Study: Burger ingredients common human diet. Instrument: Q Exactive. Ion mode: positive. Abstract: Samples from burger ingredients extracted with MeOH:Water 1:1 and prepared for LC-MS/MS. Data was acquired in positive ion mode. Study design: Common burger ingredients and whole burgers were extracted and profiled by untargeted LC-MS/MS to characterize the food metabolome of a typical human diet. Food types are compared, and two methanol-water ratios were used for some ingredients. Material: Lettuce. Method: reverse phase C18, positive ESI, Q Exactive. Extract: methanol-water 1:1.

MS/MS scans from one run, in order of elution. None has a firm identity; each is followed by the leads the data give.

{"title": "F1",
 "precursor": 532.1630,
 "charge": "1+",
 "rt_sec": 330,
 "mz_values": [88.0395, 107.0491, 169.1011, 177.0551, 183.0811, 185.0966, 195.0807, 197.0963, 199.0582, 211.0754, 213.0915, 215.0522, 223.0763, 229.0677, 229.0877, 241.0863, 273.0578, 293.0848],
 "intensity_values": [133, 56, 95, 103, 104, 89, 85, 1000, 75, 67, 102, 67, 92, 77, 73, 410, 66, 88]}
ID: Fragment formulas: 241.0863 C15H13O3+, 197.0963 C14H13O+. Best ion formula, uncertain: C26H30NO9S+. (p = 0.66)

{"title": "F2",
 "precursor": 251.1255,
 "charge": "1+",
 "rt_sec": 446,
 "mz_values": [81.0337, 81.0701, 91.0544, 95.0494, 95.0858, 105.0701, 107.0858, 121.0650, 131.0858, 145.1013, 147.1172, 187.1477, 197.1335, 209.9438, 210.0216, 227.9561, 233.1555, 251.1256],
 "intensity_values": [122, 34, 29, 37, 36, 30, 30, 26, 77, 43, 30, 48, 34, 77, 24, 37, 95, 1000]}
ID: Probably FA 12:2;O2, C12H20O4, as [M+Na]+. Another ion of the same compound would help confirm this. (p = 0.70)

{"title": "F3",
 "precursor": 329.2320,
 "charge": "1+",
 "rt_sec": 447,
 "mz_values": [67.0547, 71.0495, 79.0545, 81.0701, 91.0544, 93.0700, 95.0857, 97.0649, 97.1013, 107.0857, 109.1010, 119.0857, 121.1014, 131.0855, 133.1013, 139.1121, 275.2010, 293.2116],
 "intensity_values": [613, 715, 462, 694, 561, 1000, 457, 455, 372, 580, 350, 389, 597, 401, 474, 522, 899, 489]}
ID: Mass differences fit 2 H2O to 293.2116, 3 H2O to 275.2010. Ion C18H33O5+, likely [M+H]+ of C18H32O5; structure open. (p = 0.83)

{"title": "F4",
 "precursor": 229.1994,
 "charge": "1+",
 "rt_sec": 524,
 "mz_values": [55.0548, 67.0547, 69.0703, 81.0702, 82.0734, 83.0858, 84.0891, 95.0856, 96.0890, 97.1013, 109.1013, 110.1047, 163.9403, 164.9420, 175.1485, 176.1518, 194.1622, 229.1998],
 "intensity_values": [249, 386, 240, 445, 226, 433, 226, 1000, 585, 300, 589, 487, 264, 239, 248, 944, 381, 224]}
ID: Mass differences fit H2O + NH3 to 194.1622. Ion formula C13H26NO2+; adduct and structure open. What was isolated is the M+1 isotope of that ion.

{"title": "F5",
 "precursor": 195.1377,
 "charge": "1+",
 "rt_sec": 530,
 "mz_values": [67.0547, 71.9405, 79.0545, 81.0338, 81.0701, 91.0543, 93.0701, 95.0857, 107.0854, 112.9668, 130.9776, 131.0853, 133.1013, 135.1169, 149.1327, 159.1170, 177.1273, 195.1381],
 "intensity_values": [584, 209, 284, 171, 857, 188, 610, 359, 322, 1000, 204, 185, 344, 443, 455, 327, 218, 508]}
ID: Mass differences fit H2O to 177.1273, 2 H2O to 159.1170, CH2O2 to 149.1327, C2H4O2 to 135.1169. Ion formula C12H19O2+; adduct and structure open. (p = 1.00)

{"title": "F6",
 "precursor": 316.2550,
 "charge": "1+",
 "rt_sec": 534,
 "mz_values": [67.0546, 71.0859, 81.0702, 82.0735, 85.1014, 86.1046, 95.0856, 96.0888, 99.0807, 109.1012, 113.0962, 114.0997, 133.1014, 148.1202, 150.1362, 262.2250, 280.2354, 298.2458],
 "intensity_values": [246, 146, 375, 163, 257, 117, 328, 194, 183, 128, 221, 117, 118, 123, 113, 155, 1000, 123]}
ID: Mass differences fit H2O to 298.2458, 2 H2O to 280.2354. Low-mass fragments fit 113.0962 C7H13O+, 95.0856 C7H11+, 85.1014 C6H13+, 81.0702 C6H9+, 67.0546 C5H7+.

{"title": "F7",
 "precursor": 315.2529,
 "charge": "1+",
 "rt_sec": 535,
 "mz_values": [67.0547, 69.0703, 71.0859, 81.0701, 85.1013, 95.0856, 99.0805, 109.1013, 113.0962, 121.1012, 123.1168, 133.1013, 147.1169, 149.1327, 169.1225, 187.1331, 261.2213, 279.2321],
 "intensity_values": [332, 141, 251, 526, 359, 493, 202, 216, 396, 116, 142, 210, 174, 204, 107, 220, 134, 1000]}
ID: Mass differences fit 2 H2O to 279.2321, 3 H2O to 261.2213. Ion C18H35O4+, likely [M+H]+ of C18H34O4; structure open. (p = 0.93)

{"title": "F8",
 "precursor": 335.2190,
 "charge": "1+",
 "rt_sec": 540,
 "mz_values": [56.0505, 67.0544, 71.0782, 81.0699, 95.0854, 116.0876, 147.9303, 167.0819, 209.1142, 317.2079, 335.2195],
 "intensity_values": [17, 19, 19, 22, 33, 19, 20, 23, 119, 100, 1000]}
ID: Mass differences fit H2O to 317.2079. Best ion formula, uncertain: C18H32NaO4+.

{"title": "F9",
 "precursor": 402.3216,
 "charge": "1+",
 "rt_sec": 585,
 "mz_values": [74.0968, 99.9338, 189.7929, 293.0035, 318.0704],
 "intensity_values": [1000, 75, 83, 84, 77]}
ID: Best ion formula, uncertain: C22H44NO5+. (p = 0.81)

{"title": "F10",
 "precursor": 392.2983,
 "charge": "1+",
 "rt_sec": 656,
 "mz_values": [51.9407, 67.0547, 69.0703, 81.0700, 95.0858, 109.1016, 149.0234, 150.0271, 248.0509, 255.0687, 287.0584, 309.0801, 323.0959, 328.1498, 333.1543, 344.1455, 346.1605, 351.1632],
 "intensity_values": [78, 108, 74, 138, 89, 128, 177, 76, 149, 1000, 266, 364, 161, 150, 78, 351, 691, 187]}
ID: Low-mass fragments fit 109.1016 C8H13+, 95.0858 C7H11+, 81.0700 C6H9+, 69.0703 C5H9+, 67.0547 C5H7+.

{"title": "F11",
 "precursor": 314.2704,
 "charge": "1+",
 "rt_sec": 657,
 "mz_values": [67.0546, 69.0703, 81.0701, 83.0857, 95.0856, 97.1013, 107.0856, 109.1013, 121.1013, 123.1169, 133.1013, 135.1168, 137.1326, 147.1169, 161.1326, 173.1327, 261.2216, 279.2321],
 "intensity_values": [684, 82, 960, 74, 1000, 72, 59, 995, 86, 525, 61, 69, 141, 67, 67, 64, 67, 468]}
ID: A weak lead: FA 18:2;O, C18H32O3, [M+NH4]+. (p = 0.65)

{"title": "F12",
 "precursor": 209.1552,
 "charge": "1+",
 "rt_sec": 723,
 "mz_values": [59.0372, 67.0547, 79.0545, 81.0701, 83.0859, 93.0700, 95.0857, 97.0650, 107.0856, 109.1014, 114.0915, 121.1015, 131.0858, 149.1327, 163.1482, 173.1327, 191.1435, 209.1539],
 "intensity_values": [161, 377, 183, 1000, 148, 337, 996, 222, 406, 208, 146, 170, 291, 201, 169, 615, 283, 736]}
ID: Low-mass fragments fit 107.0856 C8H11+, 95.0857 C7H11+, 93.0700 C7H9+, 81.0701 C6H9+, 67.0547 C5H7+.

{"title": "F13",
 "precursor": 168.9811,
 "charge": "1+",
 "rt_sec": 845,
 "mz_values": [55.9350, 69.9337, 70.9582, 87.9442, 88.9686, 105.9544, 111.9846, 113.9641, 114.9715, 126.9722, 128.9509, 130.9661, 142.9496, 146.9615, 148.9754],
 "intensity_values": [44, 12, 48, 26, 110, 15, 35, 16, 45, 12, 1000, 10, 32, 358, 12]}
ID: Reads as inorganic or metal-containing ion. (p = 0.80)
